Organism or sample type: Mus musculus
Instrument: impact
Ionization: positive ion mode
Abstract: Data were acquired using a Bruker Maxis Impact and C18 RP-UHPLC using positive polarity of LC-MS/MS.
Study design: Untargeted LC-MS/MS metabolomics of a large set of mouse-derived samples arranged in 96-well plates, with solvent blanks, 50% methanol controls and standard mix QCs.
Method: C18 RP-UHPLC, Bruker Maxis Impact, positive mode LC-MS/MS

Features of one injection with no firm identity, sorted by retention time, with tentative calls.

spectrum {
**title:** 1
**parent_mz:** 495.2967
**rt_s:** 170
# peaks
84.0805;2% <C5H10N+>
98.0968;2% <C6H12N+>
100.0764;4% <C5H10NO+>
112.1117;7% <C7H14N+>
113.0707;1% <C5H9N2O+>
129.1378;3%
136.0765;1%
155.1181;10% <C8H15N2O+>
171.1501;2% <C9H19N2O+>
172.1433;1%
212.1766;2% <C11H22N3O+>
213.0925;3%
225.0903;9% <C13H11N3O+•>
226.0915;2%
229.2030;2% <C11H25N4O+>
253.0872;3% <C16H13O3+>
255.1036;1%
271.0957;3% <C14H13N3O3+•>
324.1577;3% <C18H20N4O2+•>
350.1749;4% <C22H24NO3+ (loss of C6H15N3O)>
351.1806;2%
367.2055;1%
368.1846;2% <C20H24N4O3+•>
369.1857;1% <C26H25O2+ (loss of C2H14N4O2)>
421.2091;13%
422.2166;3%
423.2181;1%
438.2326;2%
452.2543;9% <C26H34N3O4+ (loss of C2H5N)>
453.2595;3%
466.2702;25% <C27H36N3O4+ (loss of CH3N)>
467.2733;8%
468.2712;1%
478.2696;13% <C28H36N3O4+ (loss of NH3)>
479.2750;3%
495.2970;100% <C28H39N4O4+ precursor>
}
Likely formula C28H38N4O4 ([M+H]+, ion C28H39N4O4+). Class: Macrolactams. Estimated probability 0.75.
Chance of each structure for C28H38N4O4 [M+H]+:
17% O=C1CC2NCCCNCCCCN(CCCN1)C(=O)CCc1ccc(O)c(c1)Oc1ccc2cc1 (in silico)
83% not listed

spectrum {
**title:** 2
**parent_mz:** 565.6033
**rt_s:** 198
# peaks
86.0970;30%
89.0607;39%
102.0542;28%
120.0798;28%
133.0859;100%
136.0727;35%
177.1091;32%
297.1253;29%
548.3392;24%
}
Small ions: 133.0859 C6H13O3+, 86.0970 C5H12N+. Commonly read as 133.0859 (polyethylene glycol unit), 86.0970 (leucine or isoleucine immonium), though other structures fit. No confident formula. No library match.

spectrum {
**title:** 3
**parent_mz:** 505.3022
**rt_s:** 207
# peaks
70.0671;6%
86.0986;6%
120.0807;4% <C8H10N+>
129.1021;8% <C6H13N2O+>
136.0759;41% <C8H10NO+>
137.0795;5%
183.1476;6%
215.1398;6% <C10H19N2O3+>
229.1547;100% <C11H21N2O3+>
230.1596;15%
249.1602;11% <C14H21N2O2+>
250.1644;4%
}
[M+H]+ of C26H40N4O6; a weak lead is CCC(C)C(NC(=O)C1CCCN1C(=O)C(NC(=O)C(N)Cc1ccc(O)cc1)C(C)CC)C(=O)O or something close to it. Estimated probability 0.53.
Chance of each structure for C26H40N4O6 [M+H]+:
38% CCC(C)C(NC(=O)C1CCCN1C(=O)C(NC(=O)C(N)Cc1ccc(O)cc1)C(C)CC)C(=O)O
3% CCC(C)C(NC(=O)C1CCCN1C(=O)C(CC(C)C)NC(=O)C(N)Cc1ccc(O)cc1)C(=O)O (in silico)
3% CCC(C)C(NC(=O)C(N)Cc1ccc(O)cc1)C(=O)N1CCCC1C(=O)NC(CC(C)C)C(=O)O (in silico)
56% not listed

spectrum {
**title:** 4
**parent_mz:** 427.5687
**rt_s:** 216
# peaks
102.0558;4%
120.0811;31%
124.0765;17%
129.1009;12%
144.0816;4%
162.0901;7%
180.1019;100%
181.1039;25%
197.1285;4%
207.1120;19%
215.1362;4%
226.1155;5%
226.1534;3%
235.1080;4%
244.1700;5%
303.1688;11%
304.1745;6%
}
Small ions: 124.0765 C7H10NO+, 120.0811 C8H10N+. Commonly read as 120.0811 (phenylalanine immonium), though other structures fit. No confident formula. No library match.

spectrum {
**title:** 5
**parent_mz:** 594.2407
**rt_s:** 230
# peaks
120.0806;8% <C8H10N+>
126.0216;19% <C2H8NO3S+>
129.1009;4%
157.0993;6%
172.9505;5%
199.1495;5% <C15H19+>
208.0635;34% <C7H14NO4S+>
211.1499;6%
215.1439;4% <C15H19O+>
225.1671;4% <C14H25S+>
227.1443;17% <C16H19O+>
229.1585;5% <C16H21O+>
253.1581;15%
253.1936;4%
254.1603;5%
267.1719;5%
279.1702;4%
283.1987;5%
295.2052;4% <C21H27O+>
317.2263;16% <C24H29+>
319.2360;4%
335.2368;100% <C24H31O+>
336.2402;27%
337.2396;4%
352.1627;5% <C15H30NO4S2+>
353.2493;29% <C24H33O2+>
354.2583;7%
378.1748;7% <C20H28NO4S+>
460.2498;70% <C23H40O7S+•>
461.2533;15%
462.2549;8%
478.2633;98%
479.2670;28%
480.2662;11%
568.2264;6% <C24H42NO10S2+ (loss of C2H2)>
572.2489;5%
}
Likely formula C26H43NO10S2 ([M+H]+, ion C26H44NO10S2+). Class: Steroids and steroid derivatives. Estimated probability 0.85.
Chance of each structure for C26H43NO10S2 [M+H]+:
4% CC(CCC(=O)NCCS(=O)(=O)O)C1CCC2C3C(=O)CC4CC(OS(=O)(=O)O)CCC4(C)C3CC(O)C12C (in silico)
3% CC(CCC(=O)NCCS(=O)(=O)O)C1CCC2C3C(OS(=O)(=O)O)CC4CC(=O)CCC4(C)C3CC(O)C12C (in silico)
3% CC(CCC(=O)NCCS(=O)(=O)O)C1CCC2C3C(O)CC4CC(=O)CCC4(C)C3CC(OS(=O)(=O)O)C12C (in silico)
90% not listed

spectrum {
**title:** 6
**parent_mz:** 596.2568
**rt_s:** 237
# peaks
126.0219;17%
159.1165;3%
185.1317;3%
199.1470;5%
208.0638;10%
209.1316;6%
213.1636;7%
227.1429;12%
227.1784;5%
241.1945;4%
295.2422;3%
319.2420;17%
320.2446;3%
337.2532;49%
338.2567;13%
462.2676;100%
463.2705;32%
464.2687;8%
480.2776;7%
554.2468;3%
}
The ion is C26H46NO10S2+.

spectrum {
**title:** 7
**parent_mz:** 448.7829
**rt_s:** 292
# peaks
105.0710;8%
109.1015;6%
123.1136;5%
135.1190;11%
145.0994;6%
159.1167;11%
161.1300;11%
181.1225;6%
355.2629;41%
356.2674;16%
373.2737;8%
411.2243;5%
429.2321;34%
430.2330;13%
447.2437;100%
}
Small ions: 159.1167 C12H15+, 109.1015 C8H13+. No confident formula. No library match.

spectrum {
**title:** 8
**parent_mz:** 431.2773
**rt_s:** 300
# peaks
355.2650;17% <C24H35O2+ (loss of H5NaO3)>
356.2730;7% <C24H36O2+•>
411.2158;7%
428.2455;5%
429.2502;7%
431.2778;100% <C24H40NaO5+ precursor>
}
Tentative composition C24H40NaO5+. Estimated probability 0.78.

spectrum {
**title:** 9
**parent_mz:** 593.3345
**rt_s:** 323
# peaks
124.0756;8% <C7H10NO+>
180.1020;100% <C10H14NO2+>
181.1050;12%
303.1705;55% <C17H23N2O3+>
304.1739;8%
343.1650;17% <C19H23N2O4+>
344.1704;10% <C14H24N4O6+•>
468.2517;9%
}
Tentatively Urobilinogen, CCC1=C(C)C(Cc2[nH]c(Cc3[nH]c(CC4NC(=O)C(C)=C4CC)c(C)c3CCC(=O)O)c(CCC(=O)O)c2C)NC1=O (C33H44N4O6, [M+H]+). Class: Tetrapyrroles and derivatives. Estimated probability 0.69.
Chance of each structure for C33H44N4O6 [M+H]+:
69% Urobilinogen, CCC1=C(C)C(Cc2[nH]c(Cc3[nH]c(CC4NC(=O)C(C)=C4CC)c(C)c3CCC(=O)O)c(CCC(=O)O)c2C)NC1=O
6% CCC1=C(C)C(Cc2[nH]c(Cc3[nH]c(CC4NC(=O)C(CC)=C4C)c(C)c3CCC(=O)O)c(CCC(=O)O)c2C)NC1=O
25% not listed

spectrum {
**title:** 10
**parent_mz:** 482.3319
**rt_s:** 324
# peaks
75.0284;9%
92.0541;6%
107.0856;5% <C8H11+>
133.1008;7% <C10H13+>
145.1001;6%
149.0944;14%
161.1318;6%
171.1172;8% <C13H15+>
174.0941;19%
175.1079;5%
185.1331;5% <C14H17+>
189.1271;14% <C13H17O+>
199.1474;14%
201.1649;5% <C15H21+>
209.1324;18% <C16H17+>
213.1642;20% <C16H21+>
214.1720;6%
225.1639;7% <C17H21+>
227.1402;17%
227.1801;14% <C17H23+>
228.1425;6%
229.1592;7% <C16H21O+>
241.1966;8%
243.1742;5% <C17H23O+>
295.2063;7%
295.2407;10%
309.2613;6% <C20H37S+ (loss of C7H11NO4)>
319.2430;32% <C24H31+ (loss of C3H17NO4S)>
320.2481;7%
337.2533;69% <C24H33O+ (loss of C3H15NO3S)>
338.2537;20%
380.2961;10% <C26H38NO+ (loss of CH10O3S)>
428.2995;100% <C27H42NOS+ (loss of 3 H2O)>
429.3024;27%
430.3016;5%
446.3116;10%
}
Tentatively CSCCNC(=O)CCC(C)C1CCC2C3C(O)CC4CC(O)CCC4(C)C3CC(O)C12C (C27H47NO4S, [M+H]+). Class: Steroids and steroid derivatives. Estimated probability 0.52.
Chance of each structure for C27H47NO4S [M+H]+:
52% CSCCNC(=O)CCC(C)C1CCC2C3C(O)CC4CC(O)CCC4(C)C3CC(O)C12C
9% CSCCNC(=O)CCC(C)C1CCC2C3C(O)C(O)C4CC(O)CCC4(C)C3CCC12C
39% not listed

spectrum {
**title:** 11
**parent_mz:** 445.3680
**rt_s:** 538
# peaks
137.0947;5%
139.0751;4% <C8H11O2+>
149.0964;7% <C10H13O+>
163.1122;8% <C11H15O+>
164.0863;8%
165.0915;100% <C10H13O2+>
166.0938;14%
175.1106;6%
177.0886;6%
189.0916;5% <C12H13O2+>
190.0942;4%
191.1080;14% <C12H15O2+>
203.1058;6%
203.1426;5% <C14H19O+>
205.1213;24%
206.1277;5%
219.1374;6%
231.1348;7%
399.3314;4%
427.3580;7% <C29H47O2+ (loss of H2O)>
428.3649;18% <C29H48O2+•>
429.3652;5%
}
The ion is C29H49O3+. Class: Prenol lipids. This scan alone may not settle the call. Estimated probability 0.97.
Chance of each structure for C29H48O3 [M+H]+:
7% Cc1c(C)c2c(c(C)c1O)CC(=O)C(C)(CCCC(C)CCCC(C)CCCC(C)C)O2
5% Cc1c(C)c2c(c(C)c1O)CCC(C)(CCCC(C)CCCC(C)CCCC(C)C=O)O2 (in silico)
88% not listed

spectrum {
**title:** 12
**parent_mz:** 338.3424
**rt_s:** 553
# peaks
69.0721;41%
79.0559;16%
81.0713;33%
83.0871;84%
86.0614;25%
93.0707;44% <C7H9+>
95.0864;60% <C7H11+>
97.0657;47% <C6H9O+>
97.1021;95% <C7H13+>
100.0764;64% <C5H10NO+>
107.0860;60% <C8H11+>
109.1013;49% <C8H13+>
111.0810;59% <C7H11O+>
111.1171;43% <C8H15+>
114.0919;73% <C6H12NO+>
121.1015;79% <C9H13+>
123.1168;24% <C9H15+>
125.0963;47% <C8H13O+>
128.1071;47% <C7H14NO+>
135.1171;100% <C10H15+>
139.1117;42% <C9H15O+ (loss of C13H29N)>
142.1226;35% <C8H16NO+ (loss of C14H28)>
149.1324;71% <C11H17+ (loss of C11H27NO)>
153.1277;25% <C10H17O+ (loss of C12H27N)>
156.1384;24% <C9H18NO+ (loss of C13H26)>
163.1481;40% <C12H19+ (loss of C10H25NO)>
167.1431;17% <C11H19O+ (loss of C11H25N)>
170.1547;19% <C10H20NO+ (loss of C12H24)>
177.1642;24% <C13H21+ (loss of C9H23NO)>
184.1700;15% <C11H22NO+ (loss of C11H22)>
191.1798;14%
198.1859;14% <C12H24NO+ (loss of C10H20)>
296.3312;32% <C20H42N+ (loss of C2H2O)>
303.3047;40% <C22H39+ (loss of H2O + NH3)>
321.3157;40% <C22H41O+ (loss of NH3)>
338.3421;86% <C22H44NO+ precursor>
}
Likely formula C22H43NO ([M+H]+, ion C22H44NO+). Class: Fatty Acyls. Estimated probability 0.97.

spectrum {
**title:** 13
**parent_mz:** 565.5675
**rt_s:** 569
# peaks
281.2938;11%
282.2803;86% <C18H36NO+>
283.2845;25%
299.3074;26% <C18H39N2O+>
300.3105;7%
309.3268;16% <C20H41N2+>
310.3115;100% <C20H40NO+>
311.3139;14%
327.3374;21% <C20H43N2O+>
565.5724;10% <C36H73N2O2+ precursor>
}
[M+H]+ of C36H72N2O2; probably N-[2-(hexadecanoylamino)ethyl]octadecanamide, CCCCCCCCCCCCCCCCCC(=O)NCCNC(=O)CCCCCCCCCCCCCCC or a near isomer. Class: Fatty Acyls. Estimated probability 0.73.
Chance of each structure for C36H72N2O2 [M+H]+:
73% N-[2-(hexadecanoylamino)ethyl]octadecanamide, CCCCCCCCCCCCCCCCCC(=O)NCCNC(=O)CCCCCCCCCCCCCCC
27% not listed

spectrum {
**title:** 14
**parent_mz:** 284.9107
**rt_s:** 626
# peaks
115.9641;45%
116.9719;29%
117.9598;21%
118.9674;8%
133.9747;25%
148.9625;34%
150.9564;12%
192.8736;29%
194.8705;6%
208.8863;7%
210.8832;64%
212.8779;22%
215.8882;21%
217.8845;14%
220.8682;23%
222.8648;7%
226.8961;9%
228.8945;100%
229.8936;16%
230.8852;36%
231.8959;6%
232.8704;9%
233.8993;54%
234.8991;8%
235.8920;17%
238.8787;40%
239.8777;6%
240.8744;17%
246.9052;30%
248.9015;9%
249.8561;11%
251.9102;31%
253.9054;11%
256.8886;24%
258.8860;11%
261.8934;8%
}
Likely inorganic or metal-containing ion. Estimated probability 0.80.

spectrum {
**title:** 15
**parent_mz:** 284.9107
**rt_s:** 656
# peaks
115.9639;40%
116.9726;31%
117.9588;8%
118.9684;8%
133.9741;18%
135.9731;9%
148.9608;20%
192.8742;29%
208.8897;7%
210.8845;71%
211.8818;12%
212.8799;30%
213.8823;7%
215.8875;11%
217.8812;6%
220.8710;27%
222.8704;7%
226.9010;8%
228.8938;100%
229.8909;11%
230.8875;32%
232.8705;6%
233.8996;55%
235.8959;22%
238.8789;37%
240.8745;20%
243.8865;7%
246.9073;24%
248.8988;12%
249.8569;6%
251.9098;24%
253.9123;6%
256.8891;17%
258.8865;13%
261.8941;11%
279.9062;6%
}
Likely inorganic or metal-containing ion. Estimated probability 0.80.
